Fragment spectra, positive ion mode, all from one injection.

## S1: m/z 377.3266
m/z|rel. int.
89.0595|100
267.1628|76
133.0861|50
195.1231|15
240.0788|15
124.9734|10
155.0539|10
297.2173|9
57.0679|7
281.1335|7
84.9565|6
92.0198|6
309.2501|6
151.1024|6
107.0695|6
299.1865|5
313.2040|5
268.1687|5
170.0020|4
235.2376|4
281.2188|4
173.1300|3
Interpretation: Ion C21H45O5+, likely [M+H]+ of C21H44O5; structure open. It comes off at 17.7 min.
Candidates for C21H44O5 [M+H]+, with the chance of each: 2-[2-[2-(2-tridecoxyethoxy)ethoxy]ethoxy]ethanol, CCCCCCCCCCCCCOCCOCCOCCOCCO 0.17; not listed 0.83
Annotated peaks: 195.1231: C8H19O5+; 107.0695: C4H11O3+

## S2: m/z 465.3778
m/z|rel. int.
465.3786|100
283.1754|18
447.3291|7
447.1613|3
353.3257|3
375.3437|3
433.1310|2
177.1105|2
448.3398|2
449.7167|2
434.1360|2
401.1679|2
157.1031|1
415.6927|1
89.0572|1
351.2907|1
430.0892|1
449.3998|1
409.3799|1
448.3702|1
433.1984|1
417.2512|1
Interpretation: Ion C25H53O7+, likely [M+H]+ of C25H52O7; structure open. Likely class: Organooxygen compounds. This scan alone may not settle the call. It comes off at 17.7 min.
Candidates for C25H52O7 [M+H]+, with the chance of each: CCCCCCCCCCCCCOCCOCCOCCOCCOCCOCCO 0.15; CCCCCCCCCCCC(C)OCCOCCOCCOCCOCCOCCO (in silico) 0.07; not listed 0.78
Annotated peaks: 465.3786: precursor; 375.3437: C22H47O4+ loss of C3H6O3; 351.2907: C22H39O3+; 283.1754: C12H27O7+

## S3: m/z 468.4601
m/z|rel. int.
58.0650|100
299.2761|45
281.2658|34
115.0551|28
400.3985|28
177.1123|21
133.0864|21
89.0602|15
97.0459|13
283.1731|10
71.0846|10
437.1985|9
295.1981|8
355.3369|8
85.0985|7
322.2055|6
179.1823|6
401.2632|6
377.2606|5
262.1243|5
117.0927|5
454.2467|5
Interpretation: Losses from the precursor: C5H8 to 400.3985. It comes off at 17.7 min.

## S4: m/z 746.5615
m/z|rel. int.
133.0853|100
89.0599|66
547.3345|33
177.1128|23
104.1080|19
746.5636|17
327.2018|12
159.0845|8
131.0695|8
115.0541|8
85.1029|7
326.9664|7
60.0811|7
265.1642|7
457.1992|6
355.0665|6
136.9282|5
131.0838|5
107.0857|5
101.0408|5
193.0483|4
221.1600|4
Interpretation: Best ion formula, uncertain: C37H80NO13+. It comes off at 17.7 min.
Candidates for C37H76O13 [M+NH4]+, with the chance of each: CCCCCCCCCCCCCOCCOCCOCCOCCOCCOCCOCCOCCOCCOCCOCCOCCO 0.22; not listed 0.78
Annotated peaks: 746.5636: precursor; 547.3345: C24H51O13+; 327.2018: C14H31O8+; 265.1642: C12H25O6+; 177.1128: C8H17O4+; 133.0853: C6H13O3+; 131.0838: C10H11+; 131.0695: C6H11O3+; 115.0541: C9H7+; 107.0857: C8H11+; 89.0599: C4H9O2+

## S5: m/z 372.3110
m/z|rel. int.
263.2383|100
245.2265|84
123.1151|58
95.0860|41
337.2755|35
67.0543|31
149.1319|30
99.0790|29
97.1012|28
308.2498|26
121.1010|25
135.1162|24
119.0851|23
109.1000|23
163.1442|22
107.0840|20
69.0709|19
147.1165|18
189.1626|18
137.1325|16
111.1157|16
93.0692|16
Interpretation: Ion C21H42NO4+, likely [M+NH4]+ of C21H38O4; structure open. It comes off at 17.7 min.
Annotated peaks: 337.2755: C21H37O3+ loss of H2O + NH3; 263.2383: C18H31O+; 245.2265: C18H29+; 189.1626: C14H21+; 149.1319: C11H17+; 147.1165: C11H15+; 137.1325: C10H17+; 135.1162: C10H15+; 123.1151: C9H15+; 121.1010: C9H13+; 119.0851: C9H11+; 111.1157: C8H15+; 109.1000: C8H13+; 107.0840: C8H11+; 99.0790: C6H11O+; 97.1012: C7H13+; 95.0860: C7H11+; 93.0692: C7H9+; 69.0709: C5H9+; 67.0543: C5H7+

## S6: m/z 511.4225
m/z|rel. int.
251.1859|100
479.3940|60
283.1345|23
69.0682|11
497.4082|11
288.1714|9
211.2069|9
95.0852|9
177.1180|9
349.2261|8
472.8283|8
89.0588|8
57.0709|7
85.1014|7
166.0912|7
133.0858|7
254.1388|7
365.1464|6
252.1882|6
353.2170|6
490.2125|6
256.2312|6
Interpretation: Losses from the precursor: CH4O to 479.3940. It comes off at 17.7 min.

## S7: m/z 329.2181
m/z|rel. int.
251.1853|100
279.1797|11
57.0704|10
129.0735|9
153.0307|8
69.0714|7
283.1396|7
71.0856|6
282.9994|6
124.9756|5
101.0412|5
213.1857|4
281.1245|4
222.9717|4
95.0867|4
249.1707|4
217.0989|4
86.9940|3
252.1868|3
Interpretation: Formula candidates: C15H29N4O4+ 0.10. It comes off at 17.7 min.

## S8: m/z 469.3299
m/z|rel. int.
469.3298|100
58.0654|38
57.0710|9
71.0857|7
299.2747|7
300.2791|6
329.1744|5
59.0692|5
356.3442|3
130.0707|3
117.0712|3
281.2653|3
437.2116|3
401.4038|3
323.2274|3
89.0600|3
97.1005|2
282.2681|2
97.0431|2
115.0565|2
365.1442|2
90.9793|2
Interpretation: Unassigned. It comes off at 17.7 min.

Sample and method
Mass spectrometer: 6545 Q-TOF LC/MS
Run type: pooled QC
Project: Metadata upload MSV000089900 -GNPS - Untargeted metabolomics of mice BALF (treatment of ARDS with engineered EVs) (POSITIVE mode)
